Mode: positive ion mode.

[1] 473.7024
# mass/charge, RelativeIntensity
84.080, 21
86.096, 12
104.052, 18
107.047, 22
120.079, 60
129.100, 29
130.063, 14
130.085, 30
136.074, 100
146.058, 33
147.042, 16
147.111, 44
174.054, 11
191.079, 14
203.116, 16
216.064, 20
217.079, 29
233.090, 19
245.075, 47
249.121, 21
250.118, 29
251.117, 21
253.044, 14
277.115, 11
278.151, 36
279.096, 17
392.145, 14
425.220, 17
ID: Low-mass fragments fit 86.096 C5H12N+, 84.080 C5H10N+. Often a marker: 84.080 (lysine or pipecolate immonium); isomers are possible. Retention 3.0 min.

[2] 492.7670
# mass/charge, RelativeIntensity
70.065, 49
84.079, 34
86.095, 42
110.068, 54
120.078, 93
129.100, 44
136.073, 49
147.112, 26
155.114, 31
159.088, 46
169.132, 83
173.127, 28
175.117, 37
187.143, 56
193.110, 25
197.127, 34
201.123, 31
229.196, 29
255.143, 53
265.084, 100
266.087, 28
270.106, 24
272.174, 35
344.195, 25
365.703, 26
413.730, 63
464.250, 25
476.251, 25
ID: Low-mass fragments fit 86.095 C5H12N+, 84.079 C5H10N+, 70.065 C4H8N+. Often a marker: 86.095 (leucine or isoleucine immonium), 84.079 (lysine or pipecolate immonium), 70.065 (proline immonium); isomers are possible. Retention 3.0 min.

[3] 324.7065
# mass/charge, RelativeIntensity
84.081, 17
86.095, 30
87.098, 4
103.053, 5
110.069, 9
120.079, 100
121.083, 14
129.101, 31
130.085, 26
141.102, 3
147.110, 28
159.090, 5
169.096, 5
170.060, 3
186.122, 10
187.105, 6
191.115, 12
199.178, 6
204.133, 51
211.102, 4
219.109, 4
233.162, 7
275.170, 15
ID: Low-mass fragments fit 86.095 C5H12N+, 84.081 C5H10N+. Often a marker: 86.095 (leucine or isoleucine immonium), 84.081 (lysine or pipecolate immonium); isomers are possible. Retention 3.0 min.

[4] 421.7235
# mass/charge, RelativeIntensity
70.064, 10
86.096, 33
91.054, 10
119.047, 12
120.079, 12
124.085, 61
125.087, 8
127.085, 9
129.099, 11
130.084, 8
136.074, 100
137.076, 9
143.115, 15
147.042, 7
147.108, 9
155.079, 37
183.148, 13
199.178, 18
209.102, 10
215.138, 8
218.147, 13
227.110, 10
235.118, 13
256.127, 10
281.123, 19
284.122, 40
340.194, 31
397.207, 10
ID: Low-mass fragments fit 91.054 C7H7+, 86.096 C5H12N+, 70.064 C4H8N+. Often a marker: 86.096 (leucine or isoleucine immonium); isomers are possible. Retention 3.1 min.

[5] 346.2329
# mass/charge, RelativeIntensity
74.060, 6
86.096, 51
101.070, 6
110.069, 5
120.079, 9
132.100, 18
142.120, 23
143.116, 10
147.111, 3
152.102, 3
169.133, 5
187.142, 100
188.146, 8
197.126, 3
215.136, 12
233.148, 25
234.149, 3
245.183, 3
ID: Tentatively Thr-Leu-Ile, CCC(C)C(NC(=O)C(CC(C)C)NC(=O)C(N)C(C)O)C(=O)O or a related isomer (C16H31N3O5, [M+H]+). Class: Polypeptides. Confidence 0.50. Retention 3.1 min.
Fragment ions: 74.060: C3H8NO+ | 86.096: C5H12N+ | 101.070: C4H9N2O+ | 110.069: C5H8N3+ | 132.100: C6H14NO2+ | 142.120: C8H16NO+ | 143.116: C7H15N2O+ | 169.133: C9H17N2O+ loss of C7H15NO4 | 187.142: C9H19N2O2+ loss of C7H13NO3 | 215.136: C10H19N2O3+ loss of C6H13NO2 | 233.148: C10H21N2O4+ loss of C6H11NO
Chance of each structure for C16H31N3O5 [M+H]+: Thr-Ile-Leu, CCC(C)C(NC(=O)C(N)C(C)O)C(=O)NC(CC(C)C)C(=O)O: 0.10 | Thr-Ile-Ile, CCC(C)C(NC(=O)C(NC(=O)C(N)C(C)O)C(C)CC)C(=O)O: 0.08 | Thr-Leu-Ile, CCC(C)C(NC(=O)C(CC(C)C)NC(=O)C(N)C(C)O)C(=O)O: 0.05 | Thr-Leu-Leu, CC(C)CC(NC(=O)C(CC(C)C)NC(=O)C(N)C(C)O)C(=O)O: 0.04 | other: 0.73

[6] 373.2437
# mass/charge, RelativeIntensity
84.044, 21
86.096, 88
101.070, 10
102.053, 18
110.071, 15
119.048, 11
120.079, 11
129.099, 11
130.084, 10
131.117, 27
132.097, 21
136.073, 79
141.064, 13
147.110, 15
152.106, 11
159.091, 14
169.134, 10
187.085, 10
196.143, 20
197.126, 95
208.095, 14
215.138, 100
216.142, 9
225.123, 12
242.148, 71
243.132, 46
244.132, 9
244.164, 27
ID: C17H33N4O5+; most likely C17H32N4O5 as [M+H]+. No structure assigned. A better scan would help confirm this. Confidence 0.91. Retention 3.1 min.
Fragment ions: 84.044: C4H6NO+ | 86.096: C5H12N+ | 101.070: C4H9N2O+ | 102.053: C4H8NO2+ | 110.071: C5H8N3+ | 119.048: C8H7O+ | 129.099: C6H13N2O+ | 130.084: C6H12NO2+ | 131.117: C6H15N2O+ | 141.064: C6H9N2O2+ | 152.106: C9H14NO+ | 159.091: C10H11N2+ | 187.085: C11H11N2O+ loss of C6H22N2O4 | 196.143: C10H18N3O+ loss of C7H15NO4 | 197.126: C10H17N2O2+ loss of C7H16N2O3 | 215.138: C10H19N2O3+ loss of C7H14N2O2 | 242.148: C11H20N3O3+ loss of C6H13NO2 | 243.132: C11H19N2O4+ loss of C6H14N2O

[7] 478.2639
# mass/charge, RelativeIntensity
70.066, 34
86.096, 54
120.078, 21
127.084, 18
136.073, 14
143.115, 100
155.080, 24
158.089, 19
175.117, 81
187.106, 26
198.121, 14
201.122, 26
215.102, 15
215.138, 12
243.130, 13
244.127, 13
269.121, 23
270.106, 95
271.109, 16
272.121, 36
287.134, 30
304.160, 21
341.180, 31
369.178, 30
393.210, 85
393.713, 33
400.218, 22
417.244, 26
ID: C23H36N5O6+; most likely C23H35N5O6 as [M+H]+. No structure assigned. A better scan would help confirm this. Confidence 0.81. Retention 3.1 min.
Fragment ions: 70.066: C4H8N+ | 86.096: C5H12N+ | 143.115: C7H15N2O+ | 155.080: C7H11N2O2+ | 175.117: C6H15N4O2+ | 187.106: C8H15N2O3+ | 198.121: C9H16N3O2+ | 201.122: C9H17N2O3+ | 215.102: C9H15N2O4+ | 215.138: C10H19N2O3+ | 243.130: C11H19N2O4+ | 244.127: C10H18N3O4+ | 269.121: C11H17N4O4+ | 270.106: C11H16N3O5+ | 272.121: C11H18N3O5+ | 369.178: C21H25N2O4+ loss of C2H11N3O2 | 393.210: C19H29N4O5+ loss of C4H7NO | 417.244: C22H33N4O4+ loss of CH3NO2
Chance of each structure for C23H35N5O6 [M+H]+: CC(C)CC(NC(=O)C(CCC(N)=O)NC(=O)C(C)NC(=O)C(N)Cc1ccccc1)C(=O)O (in silico): 0.11 | other: 0.89

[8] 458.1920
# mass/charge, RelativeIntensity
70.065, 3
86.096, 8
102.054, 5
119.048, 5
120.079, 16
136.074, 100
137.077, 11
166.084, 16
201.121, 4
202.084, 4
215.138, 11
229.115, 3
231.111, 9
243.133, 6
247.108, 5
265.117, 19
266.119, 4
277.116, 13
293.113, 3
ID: Tentatively Tyr-Glu-Phe, NC(Cc1ccc(O)cc1)C(=O)NC(CCC(=O)O)C(=O)NC(Cc1ccccc1)C(=O)O or a related isomer (C23H27N3O7, [M+H]+). Confidence 0.62. Retention 3.1 min.
Fragment ions: 86.096: C5H12N+ | 102.054: C4H8NO2+ | 119.048: C8H7O+ | 166.084: C9H12NO2+ | 215.138: C10H19N2O3+ | 231.111: C13H15N2O2+ | 247.108: C18H15O+ | 265.117: C13H17N2O4+ loss of C10H11NO3 | 277.116: C14H17N2O4+ loss of C9H11NO3
Chance of each structure for C23H27N3O7 [M+H]+: Tyr-Glu-Phe, NC(Cc1ccc(O)cc1)C(=O)NC(CCC(=O)O)C(=O)NC(Cc1ccccc1)C(=O)O: 0.62 | Glu-Tyr-Phe, NC(CCC(=O)O)C(=O)NC(Cc1ccc(O)cc1)C(=O)NC(Cc1ccccc1)C(=O)O: 0.07 | other: 0.31

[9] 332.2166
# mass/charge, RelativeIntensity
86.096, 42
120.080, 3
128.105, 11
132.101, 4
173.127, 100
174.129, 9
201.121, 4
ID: Tentatively Ser-Ile-Leu, CCC(C)C(NC(=O)C(N)CO)C(=O)NC(CC(C)C)C(=O)O or a related isomer (C15H29N3O5, [M+H]+). Class: Carboxylic acids and derivatives. Confidence 0.51. Retention 3.1 min.
Fragment ions: 86.096: C5H12N+ | 128.105: C7H14NO+ | 132.101: C6H14NO2+ | 173.127: C8H17N2O2+ loss of C7H13NO3 | 201.121: C9H17N2O3+ loss of C6H13NO2
Chance of each structure for C15H29N3O5 [M+H]+: Ser-Ile-Ile, CCC(C)C(NC(=O)C(NC(=O)C(N)CO)C(C)CC)C(=O)O: 0.16 | Ser-Ile-Leu, CCC(C)C(NC(=O)C(N)CO)C(=O)NC(CC(C)C)C(=O)O: 0.10 | Ser-Leu-Leu, CC(C)CC(NC(=O)C(CC(C)C)NC(=O)C(N)CO)C(=O)O: 0.04 | Ser-Leu-Ile, CCC(C)C(NC(=O)C(CC(C)C)NC(=O)C(N)CO)C(=O)O: 0.04 | other: 0.66

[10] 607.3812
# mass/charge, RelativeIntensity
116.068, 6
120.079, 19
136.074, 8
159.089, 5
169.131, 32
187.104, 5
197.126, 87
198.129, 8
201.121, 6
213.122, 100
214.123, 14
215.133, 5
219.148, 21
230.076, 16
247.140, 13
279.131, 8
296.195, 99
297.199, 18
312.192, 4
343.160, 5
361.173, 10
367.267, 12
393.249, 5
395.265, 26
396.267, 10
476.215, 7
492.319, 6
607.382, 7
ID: Tentatively CC(C)C(NC(=O)C1CCCN1)C(=O)NC(C(=O)NC(C(=O)N1CCCC1C(=O)N1CCCC1C(=O)O)C(C)C)C(C)C or a related isomer (C30H50N6O7, [M+H]+). Class: Polypeptides. Confidence 0.62. Retention 3.1 min.
Fragment ions: 159.089: C10H11N2+ | 169.131: C9H17N2O+ | 197.126: C10H17N2O2+ | 201.121: C9H17N2O3+ | 213.122: C10H17N2O3+ | 219.148: C13H19N2O+ | 312.192: C20H26NO2+ | 361.173: C19H25N2O5+ | 393.249: C20H33N4O4+
Chance of each structure for C30H50N6O7 [M+H]+: CC(C)C(NC(=O)C1CCCN1)C(=O)NC(C(=O)NC(C(=O)N1CCCC1C(=O)N1CCCC1C(=O)O)C(C)C)C(C)C: 0.62 | CC(C)C(N)C(=O)N1CCCC1C(=O)NC(C(=O)NC(C(=O)N1CCCC1C(=O)N1CCCC1C(=O)O)C(C)C)C(C)C (in silico): 0.04 | other: 0.34

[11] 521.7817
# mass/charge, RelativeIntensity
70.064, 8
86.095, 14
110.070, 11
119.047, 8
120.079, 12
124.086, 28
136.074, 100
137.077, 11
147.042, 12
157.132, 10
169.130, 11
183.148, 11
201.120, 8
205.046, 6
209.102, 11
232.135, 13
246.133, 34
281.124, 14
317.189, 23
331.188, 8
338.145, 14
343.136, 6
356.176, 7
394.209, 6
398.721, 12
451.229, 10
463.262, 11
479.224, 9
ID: Low-mass fragments fit 86.095 C5H12N+, 70.064 C4H8N+. Retention 3.1 min.

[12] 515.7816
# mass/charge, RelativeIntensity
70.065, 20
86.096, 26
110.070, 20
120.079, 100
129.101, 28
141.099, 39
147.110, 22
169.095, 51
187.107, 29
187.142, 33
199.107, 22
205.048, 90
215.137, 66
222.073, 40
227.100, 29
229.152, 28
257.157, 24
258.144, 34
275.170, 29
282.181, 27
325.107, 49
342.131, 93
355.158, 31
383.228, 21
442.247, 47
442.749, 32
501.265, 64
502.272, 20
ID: Low-mass fragments fit 147.110 C6H15N2O2+, 86.096 C5H12N+, 70.065 C4H8N+. Often a marker: 86.096 (leucine or isoleucine immonium), 70.065 (proline immonium); isomers are possible. Retention 3.1 min.

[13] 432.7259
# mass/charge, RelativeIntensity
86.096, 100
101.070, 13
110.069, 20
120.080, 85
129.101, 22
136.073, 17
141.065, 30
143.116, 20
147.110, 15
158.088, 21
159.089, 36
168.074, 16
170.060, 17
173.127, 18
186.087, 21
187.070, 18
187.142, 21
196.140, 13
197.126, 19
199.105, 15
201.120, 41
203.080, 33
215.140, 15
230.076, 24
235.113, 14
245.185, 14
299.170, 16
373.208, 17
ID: Low-mass fragments fit 101.070 C4H9N2O+, 86.096 C5H12N+. Often a marker: 86.096 (leucine or isoleucine immonium); isomers are possible. Retention 3.1 min.

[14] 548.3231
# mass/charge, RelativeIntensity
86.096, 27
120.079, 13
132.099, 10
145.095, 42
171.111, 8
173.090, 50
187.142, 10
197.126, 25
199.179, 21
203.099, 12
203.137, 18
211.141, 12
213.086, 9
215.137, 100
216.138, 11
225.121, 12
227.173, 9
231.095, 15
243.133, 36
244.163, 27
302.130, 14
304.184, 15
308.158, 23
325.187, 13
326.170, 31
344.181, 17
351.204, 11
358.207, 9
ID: Low-mass fragments fit 86.096 C5H12N+. Often a marker: 86.096 (leucine or isoleucine immonium); isomers are possible. Retention 3.2 min.

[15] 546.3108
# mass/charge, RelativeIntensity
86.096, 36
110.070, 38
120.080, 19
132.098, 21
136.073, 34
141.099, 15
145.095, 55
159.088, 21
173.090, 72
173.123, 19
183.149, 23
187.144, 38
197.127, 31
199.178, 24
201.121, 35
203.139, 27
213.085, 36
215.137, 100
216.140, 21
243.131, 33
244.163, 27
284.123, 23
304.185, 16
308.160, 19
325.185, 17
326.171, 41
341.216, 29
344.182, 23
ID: Tentative composition C24H44N5O9+. The call may need more than this one scan. Confidence 0.70. Retention 3.2 min.
Fragment ions: 86.096: C5H12N+ | 110.070: C5H8N3+ | 145.095: C6H13N2O2+ | 173.090: C7H13N2O3+ | 183.149: C10H19N2O+ | 187.144: C9H19N2O2+ | 197.127: C10H17N2O2+ | 199.178: C11H23N2O+ | 201.121: C9H17N2O3+ | 203.139: C9H19N2O3+ | 213.085: C9H13N2O4+ | 215.137: C10H19N2O3+ | 243.131: C11H19N2O4+ | 244.163: C11H22N3O3+ | 308.160: C15H22N3O4+ | 326.171: C15H24N3O5+

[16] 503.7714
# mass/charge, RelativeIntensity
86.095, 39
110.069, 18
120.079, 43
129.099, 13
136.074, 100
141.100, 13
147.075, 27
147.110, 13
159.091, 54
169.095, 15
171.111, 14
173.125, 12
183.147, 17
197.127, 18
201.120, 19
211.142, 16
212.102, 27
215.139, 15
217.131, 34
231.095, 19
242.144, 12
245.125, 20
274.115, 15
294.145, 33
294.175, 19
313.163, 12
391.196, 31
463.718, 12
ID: Low-mass fragments fit 147.110 C6H15N2O2+, 86.095 C5H12N+. Often a marker: 86.095 (leucine or isoleucine immonium); isomers are possible. Retention 3.2 min.

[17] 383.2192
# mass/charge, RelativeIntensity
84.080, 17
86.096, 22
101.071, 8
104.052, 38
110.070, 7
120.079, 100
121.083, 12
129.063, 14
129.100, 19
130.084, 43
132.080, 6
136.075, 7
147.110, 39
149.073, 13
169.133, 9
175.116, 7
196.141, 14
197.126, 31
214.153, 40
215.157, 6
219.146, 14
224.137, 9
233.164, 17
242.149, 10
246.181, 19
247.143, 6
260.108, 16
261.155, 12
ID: Low-mass fragments fit 169.133 C9H17N2O+, 147.110 C6H15N2O2+, 101.071 C4H9N2O+, 86.096 C5H12N+, 84.080 C5H10N+. Often a marker: 86.096 (leucine or isoleucine immonium), 84.080 (lysine or pipecolate immonium); isomers are possible. Retention 3.2 min.

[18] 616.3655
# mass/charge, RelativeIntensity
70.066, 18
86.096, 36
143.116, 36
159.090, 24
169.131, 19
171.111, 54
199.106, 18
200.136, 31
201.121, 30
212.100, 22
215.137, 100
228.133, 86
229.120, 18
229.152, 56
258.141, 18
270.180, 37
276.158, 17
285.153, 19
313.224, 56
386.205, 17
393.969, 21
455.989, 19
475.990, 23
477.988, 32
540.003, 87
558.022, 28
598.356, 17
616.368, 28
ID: Tentative composition C27H50N7O9+. Another ion of the same compound would help confirm this. Confidence 0.56. Retention 3.2 min.
Fragment ions: 70.066: C4H8N+ | 86.096: C5H12N+ | 143.116: C7H15N2O+ | 159.090: C10H11N2+ | 169.131: C9H17N2O+ | 171.111: C8H15N2O2+ | 199.106: C9H15N2O3+ | 200.136: C9H18N3O2+ | 201.121: C9H17N2O3+ | 212.100: C9H14N3O3+ | 215.137: C10H19N2O3+ | 228.133: C10H18N3O3+ | 229.120: C15H17O2+ | 229.152: C11H21N2O3+ | 276.158: C16H22NO3+ | 313.224: C20H29N2O+ | 598.356: C27H48N7O8+ loss of H2O

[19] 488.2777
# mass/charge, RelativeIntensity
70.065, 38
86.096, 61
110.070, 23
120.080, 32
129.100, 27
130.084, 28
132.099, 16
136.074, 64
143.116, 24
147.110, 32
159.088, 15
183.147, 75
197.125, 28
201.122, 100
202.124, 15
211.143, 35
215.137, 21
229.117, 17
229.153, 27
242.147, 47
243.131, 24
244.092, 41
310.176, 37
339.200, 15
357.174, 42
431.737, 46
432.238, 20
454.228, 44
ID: Low-mass fragments fit 147.110 C6H15N2O2+, 86.096 C5H12N+, 70.065 C4H8N+. Often a marker: 86.096 (leucine or isoleucine immonium), 70.065 (proline immonium); isomers are possible. Retention 3.2 min.

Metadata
Organism: Mus musculus
MS platform: impact
Method: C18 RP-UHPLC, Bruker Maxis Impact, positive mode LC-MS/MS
